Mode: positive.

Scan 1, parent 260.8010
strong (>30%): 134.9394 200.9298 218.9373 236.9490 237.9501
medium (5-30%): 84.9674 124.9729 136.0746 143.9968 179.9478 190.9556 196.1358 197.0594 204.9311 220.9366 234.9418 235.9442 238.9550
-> Likely inorganic or metal-containing ion. (p = 0.65). It comes off at 3.6 min.

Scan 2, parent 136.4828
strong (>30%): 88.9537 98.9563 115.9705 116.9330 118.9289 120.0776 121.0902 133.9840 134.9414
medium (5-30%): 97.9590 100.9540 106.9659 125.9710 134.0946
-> Likely inorganic or metal-containing ion. (p = 0.80). It comes off at 4.8 min.

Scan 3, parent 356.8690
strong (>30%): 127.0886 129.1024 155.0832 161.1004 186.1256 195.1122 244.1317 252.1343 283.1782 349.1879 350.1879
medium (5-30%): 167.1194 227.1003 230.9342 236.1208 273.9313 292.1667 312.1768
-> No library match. Formula: undetermined. It comes off at 2.8 min.

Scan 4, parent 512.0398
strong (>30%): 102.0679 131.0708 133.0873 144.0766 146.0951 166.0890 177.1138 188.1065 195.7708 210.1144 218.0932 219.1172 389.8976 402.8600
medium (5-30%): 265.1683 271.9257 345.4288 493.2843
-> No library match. Formula: undetermined. It comes off at 4.4 min.

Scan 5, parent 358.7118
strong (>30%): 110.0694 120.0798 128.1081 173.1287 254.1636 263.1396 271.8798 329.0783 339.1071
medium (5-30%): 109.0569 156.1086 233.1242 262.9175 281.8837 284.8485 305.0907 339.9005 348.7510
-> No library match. Formula: undetermined. It comes off at 3.4 min.

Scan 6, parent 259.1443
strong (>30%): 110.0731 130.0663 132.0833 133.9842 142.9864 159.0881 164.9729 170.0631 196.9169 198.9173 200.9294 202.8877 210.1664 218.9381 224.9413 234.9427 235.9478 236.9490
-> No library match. Formula: undetermined. It comes off at 2.6 min.

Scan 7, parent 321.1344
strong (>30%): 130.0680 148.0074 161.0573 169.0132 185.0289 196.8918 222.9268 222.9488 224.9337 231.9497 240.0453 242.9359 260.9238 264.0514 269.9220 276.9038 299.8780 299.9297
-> Tentative composition C15H22NaO6+. Another ion of the same compound would help confirm this. Some main peaks are unassigned, so the spectrum may be mixed. It comes off at 3.4 min.

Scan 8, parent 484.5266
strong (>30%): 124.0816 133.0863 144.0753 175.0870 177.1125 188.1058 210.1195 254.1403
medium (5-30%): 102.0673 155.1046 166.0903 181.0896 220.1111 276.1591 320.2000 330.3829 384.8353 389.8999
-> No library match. Formula: undetermined. It comes off at 4.3 min.

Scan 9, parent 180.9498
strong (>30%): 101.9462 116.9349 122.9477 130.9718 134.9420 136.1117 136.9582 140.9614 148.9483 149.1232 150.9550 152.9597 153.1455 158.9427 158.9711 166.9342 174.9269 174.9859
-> Likely inorganic or metal-containing ion. (p = 0.65). It comes off at 4.4 min.

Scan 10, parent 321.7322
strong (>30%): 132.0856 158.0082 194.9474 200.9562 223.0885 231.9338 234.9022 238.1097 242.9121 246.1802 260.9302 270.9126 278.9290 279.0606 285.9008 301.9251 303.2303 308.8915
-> Likely inorganic or metal-containing ion. (p = 0.65). It comes off at 3.4 min.

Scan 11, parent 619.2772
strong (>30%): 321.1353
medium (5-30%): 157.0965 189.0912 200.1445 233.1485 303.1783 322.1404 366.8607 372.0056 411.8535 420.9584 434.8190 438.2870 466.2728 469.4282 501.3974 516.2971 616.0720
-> Tentative composition C30H44NaO12+. Some main peaks are unassigned, so the spectrum may be mixed. It comes off at 3.5 min.

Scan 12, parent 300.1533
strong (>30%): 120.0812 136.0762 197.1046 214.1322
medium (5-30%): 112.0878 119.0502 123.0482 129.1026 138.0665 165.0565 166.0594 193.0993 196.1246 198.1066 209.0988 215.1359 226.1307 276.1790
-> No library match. Formula: undetermined. It comes off at 3.0 min.

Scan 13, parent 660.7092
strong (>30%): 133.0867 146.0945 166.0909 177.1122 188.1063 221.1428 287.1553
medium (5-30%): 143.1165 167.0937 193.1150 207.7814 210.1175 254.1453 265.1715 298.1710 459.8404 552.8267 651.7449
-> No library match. Formula: undetermined. It comes off at 4.3 min.

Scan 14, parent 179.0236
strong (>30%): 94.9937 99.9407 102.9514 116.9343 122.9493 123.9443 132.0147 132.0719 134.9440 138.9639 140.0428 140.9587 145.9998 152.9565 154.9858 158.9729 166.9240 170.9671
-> Likely inorganic or metal-containing ion. (p = 0.65). It comes off at 4.6 min.

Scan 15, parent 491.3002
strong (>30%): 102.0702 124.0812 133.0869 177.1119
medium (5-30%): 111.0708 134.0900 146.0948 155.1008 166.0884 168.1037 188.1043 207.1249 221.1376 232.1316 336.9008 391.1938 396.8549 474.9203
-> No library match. Formula: undetermined. It comes off at 4.2 min.

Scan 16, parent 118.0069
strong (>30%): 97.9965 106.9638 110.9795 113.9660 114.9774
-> Likely inorganic or metal-containing ion. (p = 0.65). It comes off at 2.5 min.

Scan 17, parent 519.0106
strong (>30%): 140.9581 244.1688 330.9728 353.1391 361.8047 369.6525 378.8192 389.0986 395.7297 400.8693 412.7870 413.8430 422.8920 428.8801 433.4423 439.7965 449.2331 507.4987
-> Likely inorganic or metal-containing ion. (p = 0.65). It comes off at 2.6 min.

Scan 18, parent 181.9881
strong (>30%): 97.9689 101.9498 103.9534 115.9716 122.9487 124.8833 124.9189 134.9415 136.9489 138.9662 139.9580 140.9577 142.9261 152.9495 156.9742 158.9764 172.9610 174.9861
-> Likely inorganic or metal-containing ion. (p = 0.65). It comes off at 4.5 min.

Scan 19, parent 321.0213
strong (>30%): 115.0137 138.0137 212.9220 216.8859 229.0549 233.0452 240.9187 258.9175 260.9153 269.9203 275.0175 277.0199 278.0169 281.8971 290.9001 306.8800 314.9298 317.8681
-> Tentative composition C15H11Cl2N2O2+. Some main peaks are unassigned, so the spectrum may be mixed. It comes off at 4.6 min.

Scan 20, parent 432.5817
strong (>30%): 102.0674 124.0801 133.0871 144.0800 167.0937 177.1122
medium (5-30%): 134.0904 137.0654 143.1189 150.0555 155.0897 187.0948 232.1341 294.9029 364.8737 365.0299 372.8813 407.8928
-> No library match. Formula: undetermined. It comes off at 4.0 min.

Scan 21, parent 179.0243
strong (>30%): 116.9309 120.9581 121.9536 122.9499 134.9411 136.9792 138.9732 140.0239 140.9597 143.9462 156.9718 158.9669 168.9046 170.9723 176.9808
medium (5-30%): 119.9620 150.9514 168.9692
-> Likely inorganic or metal-containing ion. (p = 0.65). It comes off at 2.7 min.

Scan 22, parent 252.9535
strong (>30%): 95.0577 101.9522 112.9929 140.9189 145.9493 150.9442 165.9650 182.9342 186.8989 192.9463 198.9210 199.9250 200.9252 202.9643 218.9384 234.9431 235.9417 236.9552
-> Likely inorganic or metal-containing ion. (p = 0.65). It comes off at 2.6 min.

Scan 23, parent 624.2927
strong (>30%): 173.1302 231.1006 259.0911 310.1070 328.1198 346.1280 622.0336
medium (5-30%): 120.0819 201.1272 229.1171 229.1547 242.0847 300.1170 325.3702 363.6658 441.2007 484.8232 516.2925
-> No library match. Formula: undetermined. It comes off at 3.5 min.

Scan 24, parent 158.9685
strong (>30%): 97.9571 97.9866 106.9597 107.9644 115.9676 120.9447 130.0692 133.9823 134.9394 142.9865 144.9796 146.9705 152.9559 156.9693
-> Likely inorganic or metal-containing ion. (p = 0.65). It comes off at 4.8 min.

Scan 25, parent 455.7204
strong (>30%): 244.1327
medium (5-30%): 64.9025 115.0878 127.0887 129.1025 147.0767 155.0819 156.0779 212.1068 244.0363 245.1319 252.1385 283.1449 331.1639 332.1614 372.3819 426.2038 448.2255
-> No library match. Formula: undetermined. It comes off at 2.8 min.

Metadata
Sample origin: Homo sapiens
Instrument: maXis
Study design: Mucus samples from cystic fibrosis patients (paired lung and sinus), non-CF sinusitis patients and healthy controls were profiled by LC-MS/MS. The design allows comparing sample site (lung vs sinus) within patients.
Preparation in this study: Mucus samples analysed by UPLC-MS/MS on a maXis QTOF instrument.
Material: lung mucus (sputum)
Dataset: CF sinusitis samples
